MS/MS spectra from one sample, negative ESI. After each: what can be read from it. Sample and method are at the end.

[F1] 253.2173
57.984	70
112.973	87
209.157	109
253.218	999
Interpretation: Likely formula C16H30O2 ([M-H]-, ion C16H29O2-). It comes off at 5.4 min. CE 77.

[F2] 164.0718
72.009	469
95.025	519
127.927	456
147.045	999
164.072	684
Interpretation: [M-H]- of C9H11NO2; a weak lead is Phenylalanine, NC(Cc1ccccc1)C(=O)O or something close to it. Estimated probability 0.52. It comes off at 5.4 min. CE 77.
Fragment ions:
- m/z 164.072 precursor
- m/z 147.045 C9H7O2-
- m/z 72.009 C2H2NO2-
Candidates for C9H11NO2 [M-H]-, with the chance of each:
- Phenylalanine, NC(Cc1ccccc1)C(=O)O, p=0.48
- other, p=0.52

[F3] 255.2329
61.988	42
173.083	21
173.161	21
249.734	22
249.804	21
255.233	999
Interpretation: Composition C16H31O2-; not identified further. It comes off at 5.4 min. CE 77.

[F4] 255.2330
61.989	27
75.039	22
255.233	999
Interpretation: Composition C16H31O2-; not identified further. A better scan would help confirm this. It comes off at 5.5 min. CE 77.

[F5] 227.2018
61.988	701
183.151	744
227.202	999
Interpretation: Composition C14H27O2-; not identified further. A better scan would help confirm this. The spectrum may be mixed. It comes off at 5.5 min. CE 77.

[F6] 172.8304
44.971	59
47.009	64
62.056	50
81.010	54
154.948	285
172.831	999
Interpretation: Likely inorganic or metal-containing ion. A better scan would help confirm this. Estimated probability 0.78. It comes off at 5.5 min. CE 77.

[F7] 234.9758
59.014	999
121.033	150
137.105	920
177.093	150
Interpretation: Likely inorganic or metal-containing ion. A better scan would help confirm this. Estimated probability 0.78. It comes off at 5.4 min. CE 77.

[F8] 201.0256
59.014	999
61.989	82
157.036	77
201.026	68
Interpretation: Tentative formulas, best first: C5H13O4S2- (54% of fragment height). It comes off at 5.5 min. CE 77.

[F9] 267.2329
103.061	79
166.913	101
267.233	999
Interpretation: Tentative composition C17H31O2-. A better scan would help confirm this. It comes off at 5.5 min. CE 77.

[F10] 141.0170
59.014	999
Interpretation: Tentative composition C4H6NaO4-. Another ion of the same compound would help confirm this. Estimated probability 0.88. It comes off at 5.4 min. CE 77.
Fragment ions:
- m/z 59.014 C2H3O2-

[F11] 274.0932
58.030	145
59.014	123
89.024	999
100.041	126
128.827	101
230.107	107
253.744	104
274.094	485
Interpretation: Tentatively CC(O)=NC1C2OCC(O2)C(O)C1OC(C)C(=O)O (C11H17NO7, [M-H]-). Estimated probability 0.61. It comes off at 5.4 min. CE 77.
Fragment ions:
- m/z 274.094 precursor
- m/z 100.041 C4H6NO2-
- m/z 89.024 C3H5O3-
- m/z 59.014 C2H3O2-
- m/z 58.030 C2H4NO-
Candidates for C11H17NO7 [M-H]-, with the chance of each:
- CC(O)=NC1C2OCC(O2)C(O)C1OC(C)C(=O)O, p=0.61
- CC(=O)NC1C2COC(O2)C(O)C1OC(C)C(=O)O, p=0.06
- other, p=0.33

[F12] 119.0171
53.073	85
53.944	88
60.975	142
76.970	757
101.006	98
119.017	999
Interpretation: Tentative composition C4H7O2S-. Class: Sulfonyls. Estimated probability 0.51. It comes off at 5.5 min. CE 77.
Fragment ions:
- m/z 119.017 precursor
- m/z 101.006 C4H5OS-
- m/z 76.970 CHO2S-
- m/z 60.975 CHOS-

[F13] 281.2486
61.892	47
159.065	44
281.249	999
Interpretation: Tentative composition C18H33O2-. A better scan would help confirm this. It comes off at 5.4 min. CE 77.

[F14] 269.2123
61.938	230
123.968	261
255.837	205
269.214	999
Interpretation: Tentative composition C16H29O3-. It comes off at 5.4 min. CE 77.

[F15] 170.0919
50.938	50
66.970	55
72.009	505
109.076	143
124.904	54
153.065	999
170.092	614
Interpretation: Mass differences fit NH3 to 153.065. It comes off at 5.5 min. CE 77.

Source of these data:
Acquired on: Thermo Orbitrap Exploris 240
Preparation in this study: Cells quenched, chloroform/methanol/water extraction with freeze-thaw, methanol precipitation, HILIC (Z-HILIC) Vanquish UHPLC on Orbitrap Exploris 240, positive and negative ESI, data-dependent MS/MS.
Run type: pooled QC
Sample metadata: material: Bacterial cells
Study: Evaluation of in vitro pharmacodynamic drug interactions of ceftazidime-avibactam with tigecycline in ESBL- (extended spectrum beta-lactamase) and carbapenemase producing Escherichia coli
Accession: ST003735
